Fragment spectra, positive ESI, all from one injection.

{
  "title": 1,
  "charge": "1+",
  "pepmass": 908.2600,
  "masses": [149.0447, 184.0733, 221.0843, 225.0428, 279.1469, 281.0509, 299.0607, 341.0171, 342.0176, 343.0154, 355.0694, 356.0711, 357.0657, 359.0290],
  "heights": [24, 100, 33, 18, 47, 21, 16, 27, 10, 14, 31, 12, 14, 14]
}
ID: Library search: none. Formula: undetermined. Fragments with one fitting formula: 149.0447 C5H9O5+. tR 1449 s.

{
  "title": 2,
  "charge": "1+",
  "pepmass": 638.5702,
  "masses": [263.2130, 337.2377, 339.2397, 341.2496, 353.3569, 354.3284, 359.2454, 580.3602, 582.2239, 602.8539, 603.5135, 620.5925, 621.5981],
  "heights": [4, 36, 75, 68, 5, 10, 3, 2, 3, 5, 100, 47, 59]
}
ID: Best ion formula, uncertain: C39H76NO5+. A better scan would help confirm this. Some main peaks are unassigned, so the spectrum may be mixed. tR 1406 s.

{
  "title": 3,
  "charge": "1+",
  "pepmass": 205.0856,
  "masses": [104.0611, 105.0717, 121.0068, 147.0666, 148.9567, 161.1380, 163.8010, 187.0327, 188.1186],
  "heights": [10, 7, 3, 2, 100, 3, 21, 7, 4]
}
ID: Best ion formula, uncertain: C12H13O3+. A better scan would help confirm this. Some main peaks are unassigned, so the spectrum may be mixed. tR 1476 s.

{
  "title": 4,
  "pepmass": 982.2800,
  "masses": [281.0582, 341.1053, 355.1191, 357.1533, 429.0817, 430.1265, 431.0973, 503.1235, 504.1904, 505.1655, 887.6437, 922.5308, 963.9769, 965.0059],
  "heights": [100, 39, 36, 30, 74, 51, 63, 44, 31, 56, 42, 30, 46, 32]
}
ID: Best ion formula, uncertain: C43H52NO25+. tR 1480 s.
Fragment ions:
- 341.1053: C22H15NO3+•
- 355.1191: C23H17NO3+•
- 357.1533: C17H25O8+
- 429.0817: C21H17O10+
- 430.1265: C22H22O9+•
- 431.0973: C21H19O10+
- 503.1235: C17H27O17+
- 504.1904: C18H34NO15+
- 505.1655: C32H25O6+

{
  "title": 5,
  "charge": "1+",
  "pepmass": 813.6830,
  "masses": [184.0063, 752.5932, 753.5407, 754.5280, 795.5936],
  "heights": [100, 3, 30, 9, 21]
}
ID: Likely formula C47H93N2O6P ([M+H]+, ion C47H94N2O6P+). A better scan would help confirm this. tR 1412 s.

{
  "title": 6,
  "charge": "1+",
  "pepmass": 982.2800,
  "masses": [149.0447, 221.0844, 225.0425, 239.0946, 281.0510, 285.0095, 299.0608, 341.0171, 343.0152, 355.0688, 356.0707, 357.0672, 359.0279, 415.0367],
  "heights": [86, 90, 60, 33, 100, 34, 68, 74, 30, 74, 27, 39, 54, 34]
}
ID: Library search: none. Formula: undetermined. Fragments with one fitting formula: 149.0447 C5H9O5+. tR 1470 s.

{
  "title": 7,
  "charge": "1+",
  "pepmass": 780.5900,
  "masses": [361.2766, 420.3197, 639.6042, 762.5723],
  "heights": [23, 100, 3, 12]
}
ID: Best ion formula, uncertain: C45H83NO7P+. tR 1379 s.

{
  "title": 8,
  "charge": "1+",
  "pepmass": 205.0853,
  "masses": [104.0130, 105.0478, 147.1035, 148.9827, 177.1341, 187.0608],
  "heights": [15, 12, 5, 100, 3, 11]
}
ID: Best ion formula, uncertain: C12H13O3+. A better scan would help confirm this. Some main peaks are unassigned, so the spectrum may be mixed. tR 1485 s.

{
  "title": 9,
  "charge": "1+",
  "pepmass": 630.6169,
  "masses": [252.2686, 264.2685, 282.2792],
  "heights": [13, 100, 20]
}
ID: A weak lead: Cer 42:2;O2, C42H81NO3, [M+H-H2O]+. tR 1460 s.
Fragment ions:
- 252.2686: C17H34N+
- 264.2685: C18H34N+
- 282.2792: C18H36NO+

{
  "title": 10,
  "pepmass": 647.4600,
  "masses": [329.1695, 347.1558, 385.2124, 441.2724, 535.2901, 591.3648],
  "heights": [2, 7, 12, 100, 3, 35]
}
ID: Best ion formula, uncertain: C42H64O3P+. A better scan would help confirm this. Some main peaks are unassigned, so the spectrum may be mixed. tR 1467 s.

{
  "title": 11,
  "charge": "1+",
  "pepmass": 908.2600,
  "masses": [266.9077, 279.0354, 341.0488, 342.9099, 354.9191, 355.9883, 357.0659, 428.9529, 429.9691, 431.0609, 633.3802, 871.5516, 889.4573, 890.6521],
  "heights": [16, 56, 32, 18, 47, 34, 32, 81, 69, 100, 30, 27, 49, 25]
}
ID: Reads as siloxane background ion. A better scan would help confirm this. tR 1449 s.

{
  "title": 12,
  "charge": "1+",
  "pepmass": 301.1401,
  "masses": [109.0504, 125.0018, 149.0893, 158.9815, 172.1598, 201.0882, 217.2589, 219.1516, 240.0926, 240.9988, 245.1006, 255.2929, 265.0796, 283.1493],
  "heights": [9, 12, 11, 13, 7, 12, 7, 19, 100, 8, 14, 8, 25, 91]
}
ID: Composition C16H22NaO4+; not identified further. Another ion of the same compound would help confirm this. tR 1426 s.

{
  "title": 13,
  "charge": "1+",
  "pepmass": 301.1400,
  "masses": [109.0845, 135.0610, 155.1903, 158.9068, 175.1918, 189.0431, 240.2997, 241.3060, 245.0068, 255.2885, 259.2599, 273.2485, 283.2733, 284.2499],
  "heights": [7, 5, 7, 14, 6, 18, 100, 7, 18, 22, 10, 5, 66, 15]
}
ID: Composition C16H22NaO4+; not identified further. Another ion of the same compound would help confirm this. tR 1436 s.

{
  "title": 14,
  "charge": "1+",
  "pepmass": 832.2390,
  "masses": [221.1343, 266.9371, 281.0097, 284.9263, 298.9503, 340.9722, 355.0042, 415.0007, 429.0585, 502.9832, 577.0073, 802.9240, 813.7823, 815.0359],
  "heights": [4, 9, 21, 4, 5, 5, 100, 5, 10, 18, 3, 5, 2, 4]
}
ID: Reads as siloxane background ion. A better scan would help confirm this. tR 1410 s.

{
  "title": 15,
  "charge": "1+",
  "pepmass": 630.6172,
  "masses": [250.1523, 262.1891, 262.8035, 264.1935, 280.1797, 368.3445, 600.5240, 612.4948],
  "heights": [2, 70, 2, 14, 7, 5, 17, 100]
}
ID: Composition C42H80NO2+; not identified further. A better scan would help confirm this. Some main peaks are unassigned, so the spectrum may be mixed. tR 1472 s.

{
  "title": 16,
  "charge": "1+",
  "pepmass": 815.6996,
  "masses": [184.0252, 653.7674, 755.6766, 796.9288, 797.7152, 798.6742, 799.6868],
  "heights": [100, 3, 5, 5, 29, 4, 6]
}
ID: Best ion formula, uncertain: C47H96N2O6P+. A better scan would help confirm this. tR 1475 s.
Fragment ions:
- 755.6766: C45H92N2O4P+ (C2H4O2 lost)
- 798.6742: C47H93NO6P+ (NH3 lost)

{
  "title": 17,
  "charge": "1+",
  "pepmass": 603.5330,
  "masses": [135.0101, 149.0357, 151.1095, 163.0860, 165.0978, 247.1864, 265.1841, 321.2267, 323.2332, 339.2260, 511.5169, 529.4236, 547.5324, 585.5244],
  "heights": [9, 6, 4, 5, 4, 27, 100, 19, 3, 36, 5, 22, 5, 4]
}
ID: Composition C39H71O4+; not identified further. A better scan would help confirm this. Some main peaks are unassigned, so the spectrum may be mixed. tR 1397 s.

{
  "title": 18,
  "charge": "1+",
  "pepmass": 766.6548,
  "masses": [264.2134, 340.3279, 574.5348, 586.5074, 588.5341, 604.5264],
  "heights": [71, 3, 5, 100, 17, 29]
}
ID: Composition C46H88NO7+; not identified further. A better scan would help confirm this. tR 1407 s.

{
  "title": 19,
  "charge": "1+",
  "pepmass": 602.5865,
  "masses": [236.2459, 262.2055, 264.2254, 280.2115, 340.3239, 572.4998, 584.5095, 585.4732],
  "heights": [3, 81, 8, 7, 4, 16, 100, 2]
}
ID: Composition C40H76NO2+; not identified further. A better scan would help confirm this. Some main peaks are unassigned, so the spectrum may be mixed. tR 1419 s.

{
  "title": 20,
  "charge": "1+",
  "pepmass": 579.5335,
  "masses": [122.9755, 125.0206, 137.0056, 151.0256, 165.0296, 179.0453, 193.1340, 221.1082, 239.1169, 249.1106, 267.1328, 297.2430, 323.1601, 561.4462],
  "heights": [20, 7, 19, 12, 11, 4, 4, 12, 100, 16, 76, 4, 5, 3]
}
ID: Composition C37H71O4+; not identified further. A better scan would help confirm this. Some main peaks are unassigned, so the spectrum may be mixed. tR 1443 s.

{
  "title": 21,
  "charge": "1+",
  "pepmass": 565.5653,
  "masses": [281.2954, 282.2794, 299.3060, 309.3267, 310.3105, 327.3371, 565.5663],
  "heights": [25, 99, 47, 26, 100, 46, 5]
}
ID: Likely N-[2-(hexadecanoylamino)ethyl]octadecanamide, CCCCCCCCCCCCCCCCCC(=O)NCCNC(=O)CCCCCCCCCCCCCCC or a close isomer (C36H72N2O2, [M+H]+). Class: Fatty Acyls. tR 1369 s.
Chance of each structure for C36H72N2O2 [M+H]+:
- N-[2-(hexadecanoylamino)ethyl]octadecanamide, CCCCCCCCCCCCCCCCCC(=O)NCCNC(=O)CCCCCCCCCCCCCCC: 0.73
- other: 0.27
Fragment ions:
- 281.2954: C18H37N2+
- 282.2794: C18H36NO+
- 299.3060: C18H39N2O+
- 309.3267: C20H41N2+
- 310.3105: C20H40NO+
- 327.3371: C20H43N2O+
- 565.5663: precursor

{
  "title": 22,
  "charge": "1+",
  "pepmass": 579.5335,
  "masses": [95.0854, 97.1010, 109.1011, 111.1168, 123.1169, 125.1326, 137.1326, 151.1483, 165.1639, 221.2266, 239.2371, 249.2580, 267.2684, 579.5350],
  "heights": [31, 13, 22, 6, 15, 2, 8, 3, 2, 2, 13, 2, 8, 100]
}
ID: Best ion formula, uncertain: C37H71O4+. tR 1442 s.
Fragment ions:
- 95.0854: C7H11+
- 97.1010: C7H13+
- 109.1011: C8H13+
- 111.1168: C8H15+
- 123.1169: C9H15+
- 125.1326: C9H17+
- 137.1326: C10H17+
- 151.1483: C11H19+
- 165.1639: C12H21+
- 221.2266: C16H29+
- 239.2371: C16H31O+
- 249.2580: C18H33+
- 267.2684: C18H35O+
- 579.5350: precursor

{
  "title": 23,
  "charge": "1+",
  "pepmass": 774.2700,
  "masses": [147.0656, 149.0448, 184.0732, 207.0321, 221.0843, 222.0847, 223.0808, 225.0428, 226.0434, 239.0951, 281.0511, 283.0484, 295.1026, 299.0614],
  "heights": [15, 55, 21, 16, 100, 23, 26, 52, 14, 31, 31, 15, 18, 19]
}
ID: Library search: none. Formula: undetermined. Fragments with one fitting formula: 149.0448 C5H9O5+, 147.0656 C6H11O4+. tR 1426 s.

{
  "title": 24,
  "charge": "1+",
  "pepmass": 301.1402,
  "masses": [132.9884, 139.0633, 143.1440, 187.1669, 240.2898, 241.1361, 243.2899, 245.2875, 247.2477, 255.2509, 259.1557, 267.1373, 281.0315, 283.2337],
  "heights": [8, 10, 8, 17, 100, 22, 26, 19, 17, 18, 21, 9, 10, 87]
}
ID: Composition C16H22NaO4+; not identified further. Another ion of the same compound would help confirm this. tR 1447 s.

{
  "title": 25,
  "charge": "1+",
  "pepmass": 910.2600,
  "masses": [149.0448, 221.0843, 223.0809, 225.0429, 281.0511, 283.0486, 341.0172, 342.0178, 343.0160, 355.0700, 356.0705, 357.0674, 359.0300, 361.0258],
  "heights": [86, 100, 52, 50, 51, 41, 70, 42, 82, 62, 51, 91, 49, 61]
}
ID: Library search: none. Formula: undetermined. Fragments with one fitting formula: 149.0448 C5H9O5+. tR 1441 s.

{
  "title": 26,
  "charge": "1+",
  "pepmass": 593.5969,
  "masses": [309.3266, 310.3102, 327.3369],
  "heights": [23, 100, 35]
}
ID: Likely CCCCCCCCCCCCCCCCCC(=O)NCCNC(=O)CCCCCCCCCCCCCCCCC or a close isomer (C38H76N2O2, [M+H]+). Class: Fatty Acyls. tR 1433 s.
Chance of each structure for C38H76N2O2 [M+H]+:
- CCCCCCCCCCCCCCCCCC(=O)NCCNC(=O)CCCCCCCCCCCCCCCCC: 0.75
- other: 0.25
Fragment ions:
- 309.3266: C20H41N2+
- 310.3102: C20H40NO+
- 327.3369: C20H43N2O+

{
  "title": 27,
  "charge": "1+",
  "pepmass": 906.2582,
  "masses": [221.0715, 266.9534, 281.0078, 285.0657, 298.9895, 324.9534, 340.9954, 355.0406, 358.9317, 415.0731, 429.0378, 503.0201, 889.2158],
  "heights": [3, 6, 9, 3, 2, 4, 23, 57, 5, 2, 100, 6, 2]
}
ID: Reads as siloxane background ion. A better scan would help confirm this. tR 1438 s.

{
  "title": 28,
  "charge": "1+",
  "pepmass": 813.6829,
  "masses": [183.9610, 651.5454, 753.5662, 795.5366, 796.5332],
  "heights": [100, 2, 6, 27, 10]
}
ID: Best ion formula, uncertain: C47H94N2O6P+. A better scan would help confirm this. Some main peaks are unassigned, so the spectrum may be mixed. tR 1431 s.

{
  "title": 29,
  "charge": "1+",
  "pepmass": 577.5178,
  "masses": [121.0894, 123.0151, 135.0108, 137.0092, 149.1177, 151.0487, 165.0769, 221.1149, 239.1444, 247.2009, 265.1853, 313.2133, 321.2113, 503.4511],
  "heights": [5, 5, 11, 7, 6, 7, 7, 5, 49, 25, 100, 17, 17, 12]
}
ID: Composition C37H69O4+; not identified further. A better scan would help confirm this. Some main peaks are unassigned, so the spectrum may be mixed. tR 1388 s.

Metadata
Acquired on: LTQ Velos ETD
Sample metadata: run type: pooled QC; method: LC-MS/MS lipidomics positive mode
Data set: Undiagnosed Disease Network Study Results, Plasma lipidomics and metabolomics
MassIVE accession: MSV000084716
